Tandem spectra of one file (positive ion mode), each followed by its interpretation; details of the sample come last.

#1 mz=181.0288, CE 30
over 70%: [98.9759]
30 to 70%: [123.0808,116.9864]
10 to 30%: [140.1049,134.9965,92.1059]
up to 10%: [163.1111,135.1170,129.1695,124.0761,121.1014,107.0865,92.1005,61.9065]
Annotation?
Reads as calcium adduct ion (CaC6H9N2O2+). The spectrum may be mixed. RT = 1.5 min

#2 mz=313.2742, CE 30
over 70%: [91.0551 [C7H7+]]
30 to 70%: [97.1018 [C7H13+],95.0862 [C7H11+]]
10 to 30%: [313.2747 [precursor],304.8935,209.0407,111.0443 [C6H7O2+],81.0707 [C6H9+]]
Identity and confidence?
Tentative composition C19H37O3+. Possibly formed in the source. The spectrum may be mixed. RT = 1.5 min

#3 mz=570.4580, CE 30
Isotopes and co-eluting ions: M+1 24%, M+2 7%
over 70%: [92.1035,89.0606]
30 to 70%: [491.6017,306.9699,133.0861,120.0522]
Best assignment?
Tentative composition C29H64NO9+. Much of the strong signal is not assigned to this ion. RT = 1.6 min

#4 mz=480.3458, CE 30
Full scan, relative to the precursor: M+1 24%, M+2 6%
over 70%: [480.3452 [precursor],339.2894,104.1074 [C5H14NO+]]
30 to 70%: [86.0971 [C5H12N+]]
10 to 30%: [341.2097 [C15H34O6P+],240.0988,184.0739 [C5H15NO4P+],97.1017 [C7H13+],95.0865 [C7H11+],92.1038,91.9306]
up to 10%: [57.0705 [C4H9+],51.9805,50.9054]
Best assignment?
The ion is C24H51NO6P+. Likely class: Glycerophospholipids. RT = 1.6 min

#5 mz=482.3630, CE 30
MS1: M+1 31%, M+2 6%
over 70%: [104.1076 [C5H14NO+]]
10 to 30%: [184.0733,125.0001 [C2H6O4P+],89.0604]
up to 10%: [482.3568,446.5020,419.2739,349.2858,133.0857,102.1287 [C6H16N+],92.1043,86.0974 [C5H12N+],71.0979,59.0613]
Identity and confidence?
Tentatively the lipid LPC O-16:0 (C24H52NO6P, [M+H]+). RT = 1.6 min

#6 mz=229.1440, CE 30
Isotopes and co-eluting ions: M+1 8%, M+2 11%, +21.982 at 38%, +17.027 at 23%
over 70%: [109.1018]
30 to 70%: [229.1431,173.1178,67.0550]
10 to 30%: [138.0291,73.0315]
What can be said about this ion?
Formula candidates: C12H21O4+ (score 0.55, explains 68%). Top candidate: [M+H]+ of C12H20O4. If C12H21O4+: fragment formulas: 173.1178 C9H17O3+, 109.1018 C8H13+, 67.0550 C5H7+. RT = 1.7 min

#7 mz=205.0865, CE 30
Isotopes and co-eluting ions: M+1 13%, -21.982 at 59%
over 70%: [149.0235 [C8H5O3+ (loss of C4H8)]]
10 to 30%: [57.0709 [C4H9+]]
up to 10%: [197.4393]
Annotation?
Tentative composition C12H13O3+. RT = 1.7 min.
Candidates for C12H14O4 [M+H-H2O]+, with the chance of each: Monobutyl phthalate, CCCCOC(=O)c1ccccc1C(=O)O: 30%; not listed: 70%

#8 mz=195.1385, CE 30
over 70%: [89.0604]
30 to 70%: [195.1370 [precursor],154.1207,137.0961 [C9H13O+ (loss of C3H6O)],121.1015 [C9H13+ (loss of C3H6O2)],92.1053]
10 to 30%: [153.0906,111.0806 [C7H11O+ (loss of C5H8O)],107.0865 [C8H11+ (loss of C4H8O2)],93.0707 [C7H9+],92.1003,73.9167]
Best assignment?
Ion C12H19O2+, likely [M+H]+ of C12H18O2; structure open. A better scan would help confirm this. The spectrum may be mixed. RT = 1.7 min.
Candidates for C12H18O2 [M+H]+, with the chance of each: C=C(C)C1CC=C(C)C(OC(C)=O)C1: 13%; not listed: 87%

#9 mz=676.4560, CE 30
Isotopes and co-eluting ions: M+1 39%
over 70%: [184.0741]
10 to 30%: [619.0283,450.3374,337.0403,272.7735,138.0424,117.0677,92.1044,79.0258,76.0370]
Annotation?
Tentative composition C35H67NO9P+. RT = 1.7 min

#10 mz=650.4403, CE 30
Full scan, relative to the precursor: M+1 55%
over 70%: [184.0739 [C5H15NO4P+]]
10 to 30%: [632.4785,532.3182 [C27H49O8P+•],449.4551,209.1506,191.8465,106.9952,77.8947,66.0744]
What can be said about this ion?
Tentatively the lipid PC 25:1;O (C33H64NO9P, [M+H]+). RT = 1.7 min

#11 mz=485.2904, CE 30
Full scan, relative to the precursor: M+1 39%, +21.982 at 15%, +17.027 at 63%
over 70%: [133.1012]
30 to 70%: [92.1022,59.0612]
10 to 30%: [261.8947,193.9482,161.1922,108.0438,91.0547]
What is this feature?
Low-mass fragments fit 91.0547 C7H7+, 59.0612 C2H7N2+. Often a marker: 91.0547 (benzyl or tropylium); isomers are possible. RT = 1.8 min

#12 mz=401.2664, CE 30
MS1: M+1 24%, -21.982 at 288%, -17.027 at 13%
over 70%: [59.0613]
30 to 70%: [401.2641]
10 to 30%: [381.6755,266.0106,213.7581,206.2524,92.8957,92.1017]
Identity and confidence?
Tentative composition C23H38NaO4+. This ion alone may not settle the call. Much of the strong signal is not assigned to this ion. RT = 1.8 min

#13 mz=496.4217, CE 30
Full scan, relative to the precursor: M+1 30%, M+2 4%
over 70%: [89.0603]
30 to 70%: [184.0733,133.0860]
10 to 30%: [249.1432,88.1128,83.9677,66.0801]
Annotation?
Low-mass fragments fit 89.0603 C4H9O2+, 88.1128 C5H14N+. Often a marker: 89.0603 (polyethylene glycol unit); isomers are possible. RT = 1.8 min

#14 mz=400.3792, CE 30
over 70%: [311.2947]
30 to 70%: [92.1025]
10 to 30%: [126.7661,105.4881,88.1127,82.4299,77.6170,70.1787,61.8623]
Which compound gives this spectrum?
Tentative composition C24H50NO3+. Much of the strong signal is not assigned to this ion. The spectrum may be mixed. RT = 1.9 min

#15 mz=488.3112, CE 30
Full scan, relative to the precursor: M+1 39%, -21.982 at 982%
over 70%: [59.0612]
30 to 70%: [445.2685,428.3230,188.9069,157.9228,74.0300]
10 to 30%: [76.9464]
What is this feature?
Tentative composition C23H48NNaO6P+. This ion alone may not settle the call. Much of the strong signal is not assigned to this ion. RT = 2.0 min

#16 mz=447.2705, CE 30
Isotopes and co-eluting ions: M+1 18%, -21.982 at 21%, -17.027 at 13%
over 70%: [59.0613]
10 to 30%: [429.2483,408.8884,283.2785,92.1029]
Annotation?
Formula candidates: C21H39N2O8+ (score 0.14, explains 42%). Low-mass fragments fit 59.0613 C2H7N2+. RT = 2.0 min

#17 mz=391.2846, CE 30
over 70%: [313.2737,149.0233 [C8H5O3+],71.0864 [C5H11+],57.0709 [C4H9+]]
30 to 70%: [239.2377 [C16H31O+],109.1018 [C8H13+],95.0862 [C7H11+],85.1019 [C6H13+],59.0613]
10 to 30%: [257.2477,123.1172 [C9H15+],92.1046,83.0863 [C6H11+],81.0706 [C6H9+]]
What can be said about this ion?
Tentative composition C24H39O4+. The spectrum may be mixed. RT = 2.0 min

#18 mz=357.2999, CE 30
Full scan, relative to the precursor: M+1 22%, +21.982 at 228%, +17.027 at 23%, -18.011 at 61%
over 70%: [121.1013 [C9H13+]]
30 to 70%: [265.2536 [C18H33O+ (loss of C3H8O3)],247.2424,149.1329 [C11H17+],135.1171 [C10H15+],109.1016 [C8H13+],97.1014 [C7H13+],97.0652 [C6H9O+],95.0861 [C7H11+],83.0863 [C6H11+],81.0706 [C6H9+],69.0708 [C5H9+],67.0551 [C5H7+],57.0708 [C4H9+]]
Identity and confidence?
Tentatively the lipid MG 18:1 (C21H40O4, [M+H]+). RT = 2.0 min

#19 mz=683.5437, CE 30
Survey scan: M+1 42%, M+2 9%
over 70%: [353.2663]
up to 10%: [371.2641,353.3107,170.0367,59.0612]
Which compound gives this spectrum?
The ion is C38H76NaO8+. This ion alone may not settle the call. RT = 2.0 min

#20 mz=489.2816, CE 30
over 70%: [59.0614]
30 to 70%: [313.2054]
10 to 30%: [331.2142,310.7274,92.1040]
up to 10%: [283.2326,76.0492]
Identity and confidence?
Formula candidates: C23H41N2O9+ (score 0.11, explains 58%). Low-mass fragments fit 59.0614 C2H7N2+. The spectrum may be mixed. RT = 2.0 min

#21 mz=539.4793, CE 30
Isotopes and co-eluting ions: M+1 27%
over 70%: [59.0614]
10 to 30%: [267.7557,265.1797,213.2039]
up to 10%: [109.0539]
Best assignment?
Formula candidates: C32H63N2O4+ (score 0.26, explains 43%). Low-mass fragments fit 59.0614 C2H7N2+. RT = 2.0 min

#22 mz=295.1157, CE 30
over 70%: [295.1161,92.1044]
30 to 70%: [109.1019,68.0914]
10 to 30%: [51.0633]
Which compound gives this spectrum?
Tentative composition C13H20NaO6+. This ion alone may not settle the call. Much of the strong signal is not assigned to this ion. The spectrum may be mixed. RT = 2.1 min

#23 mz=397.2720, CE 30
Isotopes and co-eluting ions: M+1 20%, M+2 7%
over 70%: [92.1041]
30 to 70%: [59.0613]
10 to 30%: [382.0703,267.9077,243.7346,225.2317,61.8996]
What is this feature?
The ion is C21H42KO4+. This ion alone may not settle the call. Much of the strong signal is not assigned to this ion. RT = 2.2 min

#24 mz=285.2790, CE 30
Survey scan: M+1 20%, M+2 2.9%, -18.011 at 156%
over 70%: [71.0863 [C5H11+],57.0709 [C4H9+]]
30 to 70%: [89.0605,85.1020 [C6H13+]]
10 to 30%: [121.1011 [C9H13+],109.1016 [C8H13+],103.0761 [C5H11O2+],97.1017 [C7H13+],95.0862 [C7H11+],83.0864 [C6H11+],81.0708 [C6H9+],69.0707 [C5H9+],55.0551 [C4H7+]]
up to 10%: [83.0499 [C5H7O+]]
Which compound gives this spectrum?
Tentatively stearic acid, CCCCCCCCCCCCCCCCCC(=O)O or a related isomer (C18H36O2, [M+H]+). Likely class: Fatty Acyls. RT = 2.2 min.
Candidates for C18H36O2 [M+H]+, with the chance of each: stearic acid, CCCCCCCCCCCCCCCCCC(=O)O: 52%; ethyl hexadecanoate, CCCCCCCCCCCCCCCC(=O)OCC: 6%; not listed: 42%

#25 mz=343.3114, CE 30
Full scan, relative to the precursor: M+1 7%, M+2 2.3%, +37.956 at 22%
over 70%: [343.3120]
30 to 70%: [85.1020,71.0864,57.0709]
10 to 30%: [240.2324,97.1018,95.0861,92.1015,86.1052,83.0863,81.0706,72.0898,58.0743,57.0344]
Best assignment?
Tentatively the lipid MG 18:0 (C21H42O4, [M+H-H2O]+). The selected precursor is its M+2 isotope peak. RT = 2.2 min

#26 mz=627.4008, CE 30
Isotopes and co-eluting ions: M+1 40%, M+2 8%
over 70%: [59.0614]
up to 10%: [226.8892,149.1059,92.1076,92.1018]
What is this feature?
Formula candidates: C36H55N2O7+ (score 0.18, explains 63%). Low-mass fragments fit 59.0614 C2H7N2+. RT = 2.2 min

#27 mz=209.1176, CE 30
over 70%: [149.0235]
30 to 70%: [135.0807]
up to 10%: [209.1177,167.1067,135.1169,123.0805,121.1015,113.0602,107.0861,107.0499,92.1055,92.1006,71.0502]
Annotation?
The ion is C12H17O3+. Possibly formed in the source. Much of the strong signal is not assigned to this ion. The spectrum may be mixed. RT = 2.3 min

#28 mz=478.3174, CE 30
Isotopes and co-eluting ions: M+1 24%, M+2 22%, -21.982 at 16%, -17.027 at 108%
over 70%: [88.1129]
30 to 70%: [209.1179 [C12H17O3+],59.0613]
10 to 30%: [437.8848,198.0296,143.9451,135.0806 [C9H11O+],92.1048,86.9933]
Which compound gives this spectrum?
The ion is C27H44NO6+. Likely class: Benzene and substituted derivatives. A better scan would help confirm this. RT = 2.3 min

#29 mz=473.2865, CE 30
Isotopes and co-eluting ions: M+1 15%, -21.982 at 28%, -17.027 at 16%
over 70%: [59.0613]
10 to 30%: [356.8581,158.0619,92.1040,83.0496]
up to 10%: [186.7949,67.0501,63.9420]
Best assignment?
Formula candidates: C23H41N2O8+ (score 0.12, explains 39%). Low-mass fragments fit 83.0496 C5H7O+, 59.0613 C2H7N2+. RT = 2.3 min

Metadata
Organism or sample type: Homo sapiens
Acquired on: Thermo Q Exactive Orbitrap
Method: positive ion mode, C18 reversed phase
Extract: methanol
Strain: A375
Material: melanoma cells
This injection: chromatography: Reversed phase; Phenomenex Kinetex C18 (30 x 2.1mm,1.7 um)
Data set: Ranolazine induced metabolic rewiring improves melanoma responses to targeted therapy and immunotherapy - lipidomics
